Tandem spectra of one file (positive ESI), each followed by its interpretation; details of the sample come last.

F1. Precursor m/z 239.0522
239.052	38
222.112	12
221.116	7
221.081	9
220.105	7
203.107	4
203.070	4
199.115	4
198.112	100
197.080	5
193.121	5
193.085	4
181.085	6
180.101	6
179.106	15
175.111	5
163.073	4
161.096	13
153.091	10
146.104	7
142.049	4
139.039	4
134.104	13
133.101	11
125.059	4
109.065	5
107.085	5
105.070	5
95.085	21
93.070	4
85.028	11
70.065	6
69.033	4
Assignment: Tentative composition C9H12NaO6+. Another ion of the same compound would help confirm this. Much of the strong signal is not assigned to this ion. RT 2.8 min.

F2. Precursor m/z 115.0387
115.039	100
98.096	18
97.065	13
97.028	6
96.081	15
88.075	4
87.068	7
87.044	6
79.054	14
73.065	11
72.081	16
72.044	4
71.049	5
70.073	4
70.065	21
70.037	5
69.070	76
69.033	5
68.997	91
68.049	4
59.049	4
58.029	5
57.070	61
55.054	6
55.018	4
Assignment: Losses from the precursor: C2H6O to 68.997. Low-mass fragments fit 97.028 C5H5O2+, 87.044 C4H7O2+, 71.049 C4H7O+, 69.033 C4H5O+, 58.029 C2H4NO+, 55.054 C4H7+. No formula scored well. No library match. RT 2.8 min.

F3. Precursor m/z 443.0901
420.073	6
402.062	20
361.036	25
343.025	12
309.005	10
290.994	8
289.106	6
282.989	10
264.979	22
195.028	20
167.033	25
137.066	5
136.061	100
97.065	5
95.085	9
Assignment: Low-mass fragments fit 136.061 C5H6N5+, 95.085 C7H11+. Commonly read as 136.061 (protonated adenine), though other structures fit. No formula scored well. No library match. RT 2.8 min.

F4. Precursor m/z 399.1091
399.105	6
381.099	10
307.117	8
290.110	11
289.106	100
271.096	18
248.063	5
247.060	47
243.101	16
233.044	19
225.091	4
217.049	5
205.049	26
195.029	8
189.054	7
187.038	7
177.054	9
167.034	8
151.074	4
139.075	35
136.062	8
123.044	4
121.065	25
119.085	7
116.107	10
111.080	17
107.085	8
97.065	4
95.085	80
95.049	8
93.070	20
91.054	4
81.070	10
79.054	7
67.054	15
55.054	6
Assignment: Losses from the precursor: H2O to 381.099. Formula candidates: C20H20N2O5P+ (93% of fragment height). The first would be C20H19N2O5P as [M+H]+. If C20H20N2O5P+: fragments: 381.099 C20H18N2O4P+, 225.091 C15H13O2+, 151.074 C9H11O2+, 139.075 C8H11O2+, 123.044 C7H7O2+, 121.065 C8H9O+, 119.085 C9H11+, 111.080 C7H11O+, 107.085 C8H11+, 97.065 C6H9O+, 95.085 C7H11+, 95.049 C6H7O+, 93.070 C7H9+, 91.054 C7H7+, 81.070 C6H9+, 79.054 C6H7+, 67.054 C5H7+, 55.054 C4H7+. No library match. RT 3.0 min.

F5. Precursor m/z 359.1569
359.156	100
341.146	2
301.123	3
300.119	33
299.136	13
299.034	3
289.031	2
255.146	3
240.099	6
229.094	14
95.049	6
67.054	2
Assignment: Ion C17H24N2NaO5+, likely [M+Na]+ of C17H24N2O5; structure open. RT 3.3 min.
Fragment ions: 67.054 C5H7+; 95.049 C6H7O+; 229.094 C11H14N2NaO2+ (C6H10O3 lost); 240.099 C13H15NNaO2+ (C4H9NO3 lost); 255.146 C14H20N2NaO+ (C3H4O4 lost); 299.136 C15H20N2NaO3+ (C2H4O2 lost); 300.119 C15H19NNaO4+ (C2H5NO lost); 341.146 C17H22N2NaO4+ (H2O lost); 359.156 C17H24N2NaO5+ precursor

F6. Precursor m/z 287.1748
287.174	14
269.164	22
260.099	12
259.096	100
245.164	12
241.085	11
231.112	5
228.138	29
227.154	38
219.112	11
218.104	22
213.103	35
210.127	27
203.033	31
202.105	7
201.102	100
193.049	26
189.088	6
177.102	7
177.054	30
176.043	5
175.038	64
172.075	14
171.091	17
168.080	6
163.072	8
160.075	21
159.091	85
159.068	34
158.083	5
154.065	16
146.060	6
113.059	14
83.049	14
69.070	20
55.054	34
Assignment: Tentative composition C17H23N2O2+. RT 3.3 min.
Fragment ions: 55.054 C4H7+; 69.070 C5H9+; 83.049 C5H7O+; 113.059 C6H9O2+ (C11H14N2 lost); 146.060 C9H8NO+ (C8H15NO lost); 154.065 C11H8N+ (C6H15NO2 lost); 159.068 C10H9NO+•; 159.091 C10H11N2+ (C7H12O2 lost); 160.075 C10H10NO+ (C7H13NO lost); 168.080 C12H10N+ (C5H13NO2 lost); 171.091 C11H11N2+ (C6H12O2 lost); 172.075 C11H10NO+ (C6H13NO lost); 177.102 C10H13N2O+ (C7H10O lost); 201.102 C12H13N2O+ (C5H10O lost); 210.127 C15H16N+ (C2H7NO2 lost); 218.104 C12H14N2O2+•; 219.112 C12H15N2O2+ (C5H8 lost); 227.154 C15H19N2+ (C2H4O2 lost); 228.138 C15H18NO+ (C2H5NO lost); 231.112 C13H15N2O2+ (C4H8 lost); 245.164 C15H21N2O+ (C2H2O lost); 269.164 C17H21N2O+ (H2O lost); 287.174 C17H23N2O2+ precursor

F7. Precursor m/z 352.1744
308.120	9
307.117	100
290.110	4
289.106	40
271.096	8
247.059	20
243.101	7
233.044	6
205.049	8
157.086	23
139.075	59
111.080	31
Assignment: Tentative composition C18H26NO6+. Another ion of the same compound would help confirm this. RT 3.4 min.
Fragment ions: 111.080 C7H11O+; 139.075 C8H11O2+; 157.086 C8H13O3+ (C10H13NO3 lost); 205.049 C11H9O4+ (C7H17NO2 lost); 243.101 C15H15O3+ (C3H11NO3 lost); 271.096 C16H15O4+ (C2H11NO2 lost); 289.106 C16H17O5+ (C2H9NO lost); 307.117 C16H19O6+ (C2H7N lost)

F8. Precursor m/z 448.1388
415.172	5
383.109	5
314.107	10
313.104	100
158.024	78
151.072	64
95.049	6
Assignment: Low-mass fragments fit 95.049 C6H7O+. No formula scored well. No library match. RT 3.4 min.

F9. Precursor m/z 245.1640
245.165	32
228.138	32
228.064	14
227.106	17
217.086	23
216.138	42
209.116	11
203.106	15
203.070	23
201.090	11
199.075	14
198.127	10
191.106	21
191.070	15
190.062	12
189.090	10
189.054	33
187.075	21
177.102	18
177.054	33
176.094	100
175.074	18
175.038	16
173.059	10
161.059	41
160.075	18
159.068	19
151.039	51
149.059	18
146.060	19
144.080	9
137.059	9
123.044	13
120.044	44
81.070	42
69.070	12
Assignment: Tentative composition C15H21N2O+. RT 3.5 min.

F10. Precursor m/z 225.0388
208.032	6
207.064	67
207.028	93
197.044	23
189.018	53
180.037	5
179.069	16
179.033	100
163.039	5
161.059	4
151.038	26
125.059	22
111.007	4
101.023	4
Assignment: Ion C10H9O6+, likely [M+H]+ of C10H8O6; structure open. RT 3.6 min.
Fragment ions: 101.023 C4H5O3+ (C6H4O3 lost); 111.007 C5H3O3+ (C5H6O3 lost); 125.059 C7H9O2+ (C3O4 lost); 151.038 C8H7O3+ (C2H2O3 lost); 163.039 C9H7O3+ (CH2O3 lost); 179.033 C9H7O4+ (CH2O2 lost); 197.044 C9H9O5+ (CO lost); 207.028 C10H7O5+ (H2O lost)

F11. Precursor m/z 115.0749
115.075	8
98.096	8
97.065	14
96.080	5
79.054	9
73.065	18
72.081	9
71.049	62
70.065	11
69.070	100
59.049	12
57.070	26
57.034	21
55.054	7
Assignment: Losses from the precursor: H2O to 97.065, C2H2O to 73.065, CH2O2 to 69.070. Low-mass fragments fit 97.065 C6H9O+, 73.065 C4H9O+, 71.049 C4H7O+, 70.065 C4H8N+, 69.070 C5H9+, 59.049 C3H7O+, 57.070 C4H9+, 57.034 C3H5O+, 55.054 C4H7+. No formula scored well. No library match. RT 3.7 min.

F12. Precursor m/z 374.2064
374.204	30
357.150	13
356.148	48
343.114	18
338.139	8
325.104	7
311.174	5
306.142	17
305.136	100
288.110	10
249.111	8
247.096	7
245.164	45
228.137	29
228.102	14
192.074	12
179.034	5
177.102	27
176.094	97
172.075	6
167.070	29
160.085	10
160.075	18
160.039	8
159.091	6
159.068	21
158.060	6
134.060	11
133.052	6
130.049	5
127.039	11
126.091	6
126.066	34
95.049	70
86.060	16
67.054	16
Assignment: Losses from the precursor: C5H7NO3 to 245.164. Low-mass fragments fit 159.091 C10H11N2+, 130.049 C5H8NO3+, 127.039 C6H7O3+, 126.091 C7H12NO+, 126.066 C5H8N3O+, 95.049 C6H7O+, 86.060 C4H8NO+, 67.054 C5H7+. Formula candidates: C20H28N3O4+ (79% of fragment height). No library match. RT 3.7 min.

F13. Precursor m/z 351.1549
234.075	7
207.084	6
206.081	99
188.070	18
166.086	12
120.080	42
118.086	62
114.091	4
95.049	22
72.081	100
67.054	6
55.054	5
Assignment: Low-mass fragments fit 120.080 C8H10N+, 118.086 C5H12NO2+, 95.049 C6H7O+, 72.081 C4H10N+, 67.054 C5H7+. Commonly read as 120.080 (phenylalanine immonium), though other structures fit. Formula candidates: C17H23N2O6+ (92% of fragment height). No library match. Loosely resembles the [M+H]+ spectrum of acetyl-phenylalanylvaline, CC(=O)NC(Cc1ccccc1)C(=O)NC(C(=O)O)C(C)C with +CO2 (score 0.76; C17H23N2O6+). RT 3.8 min.

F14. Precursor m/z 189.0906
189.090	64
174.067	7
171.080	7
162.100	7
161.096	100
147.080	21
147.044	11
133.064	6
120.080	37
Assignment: Losses from the precursor: CO to 161.096, C2H2O to 147.080, C3H6 to 147.044. Low-mass fragments fit 120.080 C8H10N+. Commonly read as 120.080 (phenylalanine immonium), though other structures fit. No formula scored well. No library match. RT 3.9 min.

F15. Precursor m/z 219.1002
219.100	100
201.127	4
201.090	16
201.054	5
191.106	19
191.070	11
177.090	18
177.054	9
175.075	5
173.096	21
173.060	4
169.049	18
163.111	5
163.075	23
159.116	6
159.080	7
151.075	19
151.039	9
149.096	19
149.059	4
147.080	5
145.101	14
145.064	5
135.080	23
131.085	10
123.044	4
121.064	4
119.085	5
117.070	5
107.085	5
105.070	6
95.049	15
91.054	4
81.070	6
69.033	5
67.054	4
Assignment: Tentative composition C13H15O3+. RT 4.0 min.
Fragment ions: 67.054 C5H7+ (C8H8O3 lost); 69.033 C4H5O+ (C9H10O2 lost); 81.070 C6H9+ (C7H6O3 lost); 91.054 C7H7+ (C6H8O3 lost); 95.049 C6H7O+ (C7H8O2 lost); 105.070 C8H9+ (C5H6O3 lost); 107.085 C8H11+ (C5H4O3 lost); 117.070 C9H9+ (C4H6O3 lost); 119.085 C9H11+ (C4H4O3 lost); 121.064 C8H9O+ (C5H6O2 lost); 123.044 C7H7O2+ (C6H8O lost); 131.085 C10H11+ (C3H4O3 lost); 135.080 C9H11O+ (C4H4O2 lost); 145.064 C10H9O+ (C3H6O2 lost); 145.101 C11H13+ (C2H2O3 lost); 147.080 C10H11O+ (C3H4O2 lost); 149.059 C9H9O2+ (C4H6O lost); 149.096 C10H13O+ (C3H2O2 lost); 151.039 C8H7O3+ (C5H8 lost); 151.075 C9H11O2+ (C4H4O lost); 159.080 C11H11O+ (C2H4O2 lost); 163.075 C10H11O2+ (C3H4O lost); 163.111 C11H15O+ (C2O2 lost); 173.060 C11H9O2+ (C2H6O lost); 173.096 C12H13O+ (CH2O2 lost); 175.075 C11H11O2+ (C2H4O lost); 177.054 C10H9O3+ (C3H6 lost); 177.090 C11H13O2+ (C2H2O lost); 191.070 C11H11O3+ (C2H4 lost); 191.106 C12H15O2+ (CO lost); 201.090 C13H13O2+ (H2O lost); 219.100 C13H15O3+ precursor

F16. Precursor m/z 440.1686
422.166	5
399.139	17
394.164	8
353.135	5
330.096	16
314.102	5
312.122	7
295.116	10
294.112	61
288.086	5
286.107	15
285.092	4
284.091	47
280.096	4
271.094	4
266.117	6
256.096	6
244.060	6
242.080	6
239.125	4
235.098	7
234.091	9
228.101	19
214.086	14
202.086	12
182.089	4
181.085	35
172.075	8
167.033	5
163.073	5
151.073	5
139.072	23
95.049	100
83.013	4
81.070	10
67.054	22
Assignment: Tentative composition C24H26NO7+. RT 4.1 min.
Fragment ions: 67.054 C5H7+; 81.070 C6H9+; 83.013 C4H3O2+; 95.049 C6H7O+; 167.033 C8H7O4+; 172.075 C11H10NO+; 181.085 C10H13O3+; 202.086 C12H12NO2+; 214.086 C13H12NO2+; 228.101 C14H14NO2+; 234.091 C16H12NO+; 242.080 C14H12NO3+ (C10H14O4 lost); 244.060 C13H10NO4+ (C11H16O3 lost); 256.096 C15H14NO3+ (C9H12O4 lost); 266.117 C17H16NO2+ (C7H10O5 lost); 280.096 C17H14NO3+ (C7H12O4 lost); 284.091 C16H14NO4+ (C8H12O3 lost); 286.107 C16H16NO4+ (C8H10O3 lost); 288.086 C15H14NO5+ (C9H12O2 lost); 294.112 C18H16NO3+ (C6H10O4 lost); 312.122 C18H18NO4+ (C6H8O3 lost); 314.102 C17H16NO5+ (C7H10O2 lost); 330.096 C17H16NO6+ (C7H10O lost); 394.164 C23H24NO5+ (CH2O2 lost)

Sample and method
Study organism: Alternaria
Acquired on: Q Exactive
Preparation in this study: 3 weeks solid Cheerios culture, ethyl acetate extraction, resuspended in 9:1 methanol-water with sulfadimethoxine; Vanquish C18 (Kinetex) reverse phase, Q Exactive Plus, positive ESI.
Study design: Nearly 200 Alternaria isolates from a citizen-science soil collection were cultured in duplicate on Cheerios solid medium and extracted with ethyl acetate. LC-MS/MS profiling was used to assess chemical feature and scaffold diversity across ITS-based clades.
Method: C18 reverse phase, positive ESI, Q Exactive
Material: fungal culture extract
Time: 3 weeks
Extract: ethyl acetate
Data set: Chemical and Genetic Fungal Diversity
Tags: LCMS, ALTERNARIA
